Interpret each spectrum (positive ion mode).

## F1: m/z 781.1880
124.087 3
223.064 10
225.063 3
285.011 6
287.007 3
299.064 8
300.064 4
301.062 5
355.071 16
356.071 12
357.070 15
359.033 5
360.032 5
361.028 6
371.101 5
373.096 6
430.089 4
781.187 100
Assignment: Reads as siloxane background ion. A better scan would help confirm this. It comes off at 433 s.

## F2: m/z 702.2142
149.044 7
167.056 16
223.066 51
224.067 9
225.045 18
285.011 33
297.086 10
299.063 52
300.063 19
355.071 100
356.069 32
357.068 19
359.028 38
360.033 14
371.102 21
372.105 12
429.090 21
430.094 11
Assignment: Reads as siloxane background ion. It comes off at 413 s.

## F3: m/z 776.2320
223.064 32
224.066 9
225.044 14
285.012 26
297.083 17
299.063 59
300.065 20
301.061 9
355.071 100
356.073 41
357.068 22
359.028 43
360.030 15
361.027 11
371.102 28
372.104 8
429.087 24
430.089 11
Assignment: Reads as siloxane background ion. It comes off at 434 s.

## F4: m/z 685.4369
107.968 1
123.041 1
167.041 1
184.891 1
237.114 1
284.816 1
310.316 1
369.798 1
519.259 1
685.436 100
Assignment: Reads as siloxane background ion. A better scan would help confirm this. It comes off at 428 s.

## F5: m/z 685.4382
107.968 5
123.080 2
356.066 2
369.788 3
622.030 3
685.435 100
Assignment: Ion formula probably C42H63NaO4P+. Another ion of the same compound would help confirm this. It comes off at 393 s.

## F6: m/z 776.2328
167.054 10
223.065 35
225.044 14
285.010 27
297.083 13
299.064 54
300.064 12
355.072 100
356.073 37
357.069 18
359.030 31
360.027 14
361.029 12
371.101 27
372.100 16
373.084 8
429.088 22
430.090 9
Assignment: Reads as siloxane background ion. It comes off at 429 s.

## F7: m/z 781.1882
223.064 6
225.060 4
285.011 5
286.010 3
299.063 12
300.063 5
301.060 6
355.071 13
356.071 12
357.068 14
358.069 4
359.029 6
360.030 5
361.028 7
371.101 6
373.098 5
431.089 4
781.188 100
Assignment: Reads as siloxane background ion. A better scan would help confirm this. It comes off at 431 s.

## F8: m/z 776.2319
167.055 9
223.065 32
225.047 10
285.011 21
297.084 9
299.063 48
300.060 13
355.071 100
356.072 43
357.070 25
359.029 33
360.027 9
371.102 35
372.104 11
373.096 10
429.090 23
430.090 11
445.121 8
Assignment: Reads as siloxane background ion. It comes off at 430 s.

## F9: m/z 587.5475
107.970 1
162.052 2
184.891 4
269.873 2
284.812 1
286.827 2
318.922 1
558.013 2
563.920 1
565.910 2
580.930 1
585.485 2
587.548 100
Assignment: Reads as inorganic or metal-containing ion. A better scan would help confirm this. It comes off at 428 s.

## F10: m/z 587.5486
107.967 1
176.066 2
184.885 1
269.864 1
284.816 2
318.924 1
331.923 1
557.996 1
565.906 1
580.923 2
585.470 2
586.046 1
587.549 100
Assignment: Ion formula C36H72N2NaO2+; adduct and structure open. Another ion of the same compound would help confirm this. It comes off at 426 s.

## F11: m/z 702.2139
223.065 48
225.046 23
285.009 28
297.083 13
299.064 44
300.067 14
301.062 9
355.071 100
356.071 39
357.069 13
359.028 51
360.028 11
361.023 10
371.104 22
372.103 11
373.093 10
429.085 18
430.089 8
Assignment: Reads as siloxane background ion. It comes off at 415 s.

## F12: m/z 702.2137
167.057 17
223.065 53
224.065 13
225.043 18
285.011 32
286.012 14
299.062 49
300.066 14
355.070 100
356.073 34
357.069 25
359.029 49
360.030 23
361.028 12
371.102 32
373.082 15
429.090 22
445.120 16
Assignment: Reads as siloxane background ion. It comes off at 408 s.

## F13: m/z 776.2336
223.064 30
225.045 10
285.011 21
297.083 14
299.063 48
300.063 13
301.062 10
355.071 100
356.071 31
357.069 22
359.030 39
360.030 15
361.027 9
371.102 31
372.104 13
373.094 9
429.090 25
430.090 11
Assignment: Reads as siloxane background ion. It comes off at 432 s.

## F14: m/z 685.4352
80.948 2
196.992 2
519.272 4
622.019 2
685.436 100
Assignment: Ion formula probably C42H63NaO4P+. Another ion of the same compound would help confirm this. It comes off at 398 s.

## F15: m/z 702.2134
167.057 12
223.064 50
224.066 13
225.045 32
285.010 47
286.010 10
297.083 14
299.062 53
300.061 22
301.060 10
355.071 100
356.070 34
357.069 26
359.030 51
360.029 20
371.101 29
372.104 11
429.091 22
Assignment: Reads as siloxane background ion. It comes off at 409 s.

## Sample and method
Acquired on: impact HD
Run type: blank
Data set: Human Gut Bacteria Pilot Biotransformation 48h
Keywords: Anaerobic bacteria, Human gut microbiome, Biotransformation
